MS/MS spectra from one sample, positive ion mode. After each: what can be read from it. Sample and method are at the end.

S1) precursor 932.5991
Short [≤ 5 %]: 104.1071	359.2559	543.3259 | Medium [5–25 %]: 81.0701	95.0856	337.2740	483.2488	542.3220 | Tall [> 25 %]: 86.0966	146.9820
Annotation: Small ions: 95.0856 C7H11+, 86.0966 C5H12N+, 81.0701 C6H9+. Retention time: 4.9 min.

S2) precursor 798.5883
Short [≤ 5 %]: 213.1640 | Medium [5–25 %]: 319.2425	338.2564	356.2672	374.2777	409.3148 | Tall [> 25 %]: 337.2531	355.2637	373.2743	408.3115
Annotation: Tentatively 7alpha-hydroxy-3-oxo-5beta-cholan-24-oate, CC(CCC(=O)O)C1CCC2C3C(O)CC4CC(=O)CCC4(C)C3CCC12C or a related isomer (C24H38O4, [2M+NH4]+). This ion alone may not settle the call. Retention time: 4.8 min.
Assigned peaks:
  213.1640 C16H21+
  319.2425 C24H31+
  337.2531 C24H33O+
  355.2637 C24H35O2+
  373.2743 C24H37O3+
  408.3115 C24H42NO4+

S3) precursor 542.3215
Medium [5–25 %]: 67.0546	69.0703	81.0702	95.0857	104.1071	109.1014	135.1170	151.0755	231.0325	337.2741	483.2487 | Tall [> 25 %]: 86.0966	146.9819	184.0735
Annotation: A weak lead: LPC 18:2, C26H50NO7P, [M+Na]+. Retention time: 4.9 min.
Assigned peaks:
  67.0546 C5H7+
  69.0703 C5H9+
  81.0702 C6H9+
  86.0966 C5H12N+
  95.0857 C7H11+
  104.1071 C5H14NO+
  109.1014 C8H13+
  146.9819 C2H5NaO4P+
  151.0755 C9H11O2+
  337.2741 C21H37O3+
  483.2487 C23H41NaO7P+ (C3H9N lost)

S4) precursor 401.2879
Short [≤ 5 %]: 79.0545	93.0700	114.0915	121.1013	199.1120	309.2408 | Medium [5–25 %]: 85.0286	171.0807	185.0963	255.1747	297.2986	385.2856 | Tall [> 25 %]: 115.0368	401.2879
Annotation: Best ion formula, uncertain: C20H42NaO6+. A better scan would help confirm this. Retention time: 5.0 min.
Assigned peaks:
  79.0545 C6H7+
  85.0286 C4H5O2+
  93.0700 C7H9+
  115.0368 C3H8NaO3+
  309.2408 C17H34NaO3+ (C3H8O3 lost)
  401.2879 precursor

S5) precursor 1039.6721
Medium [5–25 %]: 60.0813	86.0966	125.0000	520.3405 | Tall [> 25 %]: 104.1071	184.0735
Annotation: Best ion formula, uncertain: C52H101N2O14P2+. Retention time: 4.9 min.
Assigned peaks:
  60.0813 C3H10N+
  86.0966 C5H12N+
  104.1071 C5H14NO+
  125.0000 C2H6O4P+
  184.0735 C5H15NO4P+

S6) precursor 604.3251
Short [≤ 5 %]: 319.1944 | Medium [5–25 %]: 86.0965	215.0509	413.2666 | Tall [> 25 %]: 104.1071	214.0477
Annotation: Ion C34H47NNaO7+, likely [M+Na]+ of C34H47NO7; structure open. Retention time: 4.9 min.
Assigned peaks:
  86.0965 C5H12N+
  104.1071 C5H14NO+
  214.0477 C10H9NNaO3+
  413.2666 C24H38NaO4+
Candidates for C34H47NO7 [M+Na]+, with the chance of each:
  0.17 CC(CCC(=O)O)C1CCC2C3C(O)CC4CC(OC(=O)CC5C(=O)Nc6ccccc65)CCC4(C)C3CC(O)C12C (in silico)
  0.83 none of these

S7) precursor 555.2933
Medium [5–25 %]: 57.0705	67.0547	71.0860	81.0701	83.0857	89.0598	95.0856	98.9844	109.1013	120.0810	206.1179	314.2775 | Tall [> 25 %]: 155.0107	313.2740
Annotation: Small ions: 120.0810 C8H10N+, 109.1013 C8H13+, 95.0856 C7H11+, 89.0598 C4H9O2+, 83.0857 C6H11+, 81.0701 C6H9+, 71.0860 C5H11+, 67.0547 C5H7+, 57.0705 C4H9+. Retention time: 5.0 min.

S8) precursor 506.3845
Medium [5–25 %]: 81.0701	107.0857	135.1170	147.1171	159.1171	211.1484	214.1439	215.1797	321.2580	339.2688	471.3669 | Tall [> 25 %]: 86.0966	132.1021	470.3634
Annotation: [M+H]+ of C30H51NO5; probably leucinodeoxycholic acid, CC(C)CC(NC(=O)CCC(C)C1CCC2C3CCC4CC(O)CCC4(C)C3CC(O)C12C)C(=O)O or a near isomer. Retention time: 4.9 min.
Assigned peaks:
  81.0701 C6H9+
  86.0966 C5H12N+
  107.0857 C8H11+
  132.1021 C6H14NO2+
  147.1171 C11H15+
  159.1171 C12H15+
  211.1484 C16H19+
  214.1439 C11H20NO3+
  215.1797 C16H23+
  470.3634 C30H48NO3+ (2 H2O lost)
Candidates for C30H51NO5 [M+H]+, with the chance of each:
  0.73 leucinodeoxycholic acid, CC(C)CC(NC(=O)CCC(C)C1CCC2C3CCC4CC(O)CCC4(C)C3CC(O)C12C)C(=O)O
  0.03 Ile-DCA, CCC(C)C(NC(=O)CCC(C)C1CCC2C3CCC4CC(O)CCC4(C)C3CC(O)C12C)C(=O)O
  0.24 none of these

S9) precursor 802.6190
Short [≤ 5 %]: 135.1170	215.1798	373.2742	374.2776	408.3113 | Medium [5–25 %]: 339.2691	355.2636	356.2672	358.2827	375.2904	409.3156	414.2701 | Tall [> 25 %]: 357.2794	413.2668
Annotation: The ion is C48H84NO8+. This ion alone may not settle the call. Retention time: 4.8 min.

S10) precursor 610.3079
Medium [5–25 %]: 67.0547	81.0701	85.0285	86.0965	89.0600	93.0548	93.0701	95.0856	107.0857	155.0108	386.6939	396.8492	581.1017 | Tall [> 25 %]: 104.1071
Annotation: Best ion formula, uncertain: C27H48NO14+. Retention time: 5.0 min.
Assigned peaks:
  67.0547 C5H7+
  81.0701 C6H9+
  85.0285 C4H5O2+
  86.0965 C5H12N+
  89.0600 C4H9O2+
  93.0548 C3H9O3+
  93.0701 C7H9+
  95.0856 C7H11+
  104.1071 C5H14NO+
  107.0857 C8H11+

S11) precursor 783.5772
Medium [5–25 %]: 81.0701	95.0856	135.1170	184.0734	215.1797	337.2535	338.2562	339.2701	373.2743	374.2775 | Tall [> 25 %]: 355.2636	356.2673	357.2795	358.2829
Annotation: Tentatively CC(CCC(=O)O)C1CCC2C3C(O)CC4CC(OC(=O)CCC(C)C5CCC6C7C(O)CC8CC(O)CCC8(C)C7CC(O)C56C)CCC4(C)C3CCC12C or a related isomer (C48H78O8, [M+H]+). Retention time: 4.8 min.
Assigned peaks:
  81.0701 C6H9+
  95.0856 C7H11+
  184.0734 C9H12O4+•
  215.1797 C16H23+
  337.2535 C24H33O+
  355.2636 C24H35O2+
  357.2795 C24H37O2+
  373.2743 C24H37O3+
Candidates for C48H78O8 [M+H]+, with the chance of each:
  0.38 CC(CCC(=O)O)C1CCC2C3C(O)CC4CC(OC(=O)CCC(C)C5CCC6C7C(O)CC8CC(O)CCC8(C)C7CC(O)C56C)CCC4(C)C3CCC12C
  0.10 CC(CCC(=O)OC1CCC2(C)C(C1)CC(O)C1C2CC(O)C2(C)C(C(C)CCC(=O)O)CCC12)C1CCC2C3CCC4CC(O)CCC4(C)C3CC(O)C12C
  0.07 CC(CCC(=O)OC1CCC2(C)C(C1)CC(O)C1C2CC(O)C2(C)C(C(C)CCC(=O)O)CCC12)C1CCC2C3C(O)CC4CC(O)CCC4(C)C3CCC12C
  0.45 none of these

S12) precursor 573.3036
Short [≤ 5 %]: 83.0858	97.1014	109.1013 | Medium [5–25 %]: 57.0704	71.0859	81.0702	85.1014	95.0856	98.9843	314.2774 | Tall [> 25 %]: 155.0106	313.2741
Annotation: Probably LPI 16:0, C25H49O12P, as [M+H]+. Retention time: 5.0 min.
Assigned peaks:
  57.0704 C4H9+
  71.0859 C5H11+
  81.0702 C6H9+
  83.0858 C6H11+
  85.1014 C6H13+
  95.0856 C7H11+
  97.1014 C7H13+
  98.9843 H4O4P+
  109.1013 C8H13+
  155.0106 C3H8O5P+
  313.2741 C19H37O3+

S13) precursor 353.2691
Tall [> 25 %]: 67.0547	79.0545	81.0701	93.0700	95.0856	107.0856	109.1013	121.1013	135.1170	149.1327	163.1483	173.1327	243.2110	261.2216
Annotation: A weak lead: MG 18:3, C21H36O4, [M+H]+. Retention time: 4.9 min.
Assigned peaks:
  67.0547 C5H7+
  79.0545 C6H7+
  81.0701 C6H9+
  93.0700 C7H9+
  95.0856 C7H11+
  107.0856 C8H11+
  109.1013 C8H13+
  149.1327 C11H17+
  163.1483 C12H19+
  173.1327 C13H17+
  243.2110 C18H27+
  261.2216 C18H29O+ (C3H8O3 lost)

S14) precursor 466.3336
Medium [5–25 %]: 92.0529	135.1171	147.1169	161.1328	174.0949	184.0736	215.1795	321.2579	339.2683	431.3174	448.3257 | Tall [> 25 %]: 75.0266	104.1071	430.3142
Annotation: Ion C27H48NO3S+, likely [M+H]+ of C27H47NO3S; structure open. Retention time: 4.9 min.
Assigned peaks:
  75.0266 C3H7S+
  92.0529 C3H10NS+
  104.1071 C5H14NO+
  147.1169 C11H15+
  161.1328 C12H17+
  174.0949 C8H16NOS+
  215.1795 C16H23+
  321.2579 C24H33+
  339.2683 C24H35O+
  430.3142 C27H44NOS+ (2 H2O lost)
  448.3257 C27H46NO2S+ (H2O lost)
Candidates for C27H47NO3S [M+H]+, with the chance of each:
  0.16 CSCCNC(=O)CCC(C)C1CCC2C3CCC4CC(O)CCC4(C)C3CC(O)C12C
  0.11 CSCCNC(=O)CCC(C)C1CCC2C3C(O)CC4CC(O)CCC4(C)C3CCC12C
  0.03 CSCCNC(=O)CCC(C)C1CCC2C3CC(O)C4CC(O)CCC4(C)C3CCC12C (in silico)
  0.70 none of these

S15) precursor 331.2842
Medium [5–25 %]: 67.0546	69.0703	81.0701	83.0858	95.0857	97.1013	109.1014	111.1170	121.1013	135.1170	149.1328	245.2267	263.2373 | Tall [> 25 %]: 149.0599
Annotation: Ion C19H39O4+, likely [M+H]+ of C19H38O4; structure open. Retention time: 4.9 min.
Assigned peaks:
  67.0546 C5H7+
  69.0703 C5H9+
  81.0701 C6H9+
  83.0858 C6H11+
  95.0857 C7H11+
  97.1013 C7H13+
  109.1014 C8H13+
  111.1170 C8H15+
  149.1328 C11H17+
  245.2267 C18H29+ (CH10O4 lost)
  263.2373 C18H31O+ (CH8O3 lost)
Candidates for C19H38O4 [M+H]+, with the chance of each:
  0.14 methyl 9,18-dihydroxyoctadecanoate, COC(=O)CCCCCCCC(O)CCCCCCCCCO
  0.13 methyl 10,18-dihydroxyoctadecanoate, COC(=O)CCCCCCCCC(O)CCCCCCCCO
  0.04 methyl 9,10-dihydroxyoctadecanoate, CCCCCCCCC(O)C(O)CCCCCCCC(=O)OC
  0.69 none of these

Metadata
Organism: Mus musculus
Acquired on: Q Exactive
Preparation in this study: Feces extracted with cold 50% methanol (10 uL per mg), bead homogenized. UHPLC Kinetex C18, water/acetonitrile with 0.1% formic acid, 10 min gradient, Q Exactive, positive ESI, DDA.
Study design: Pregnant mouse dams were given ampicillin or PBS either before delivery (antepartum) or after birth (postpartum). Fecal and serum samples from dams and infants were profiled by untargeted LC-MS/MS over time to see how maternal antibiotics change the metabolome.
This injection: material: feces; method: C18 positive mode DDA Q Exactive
Project: Maternal Infant Mouse Antibiotics
Repository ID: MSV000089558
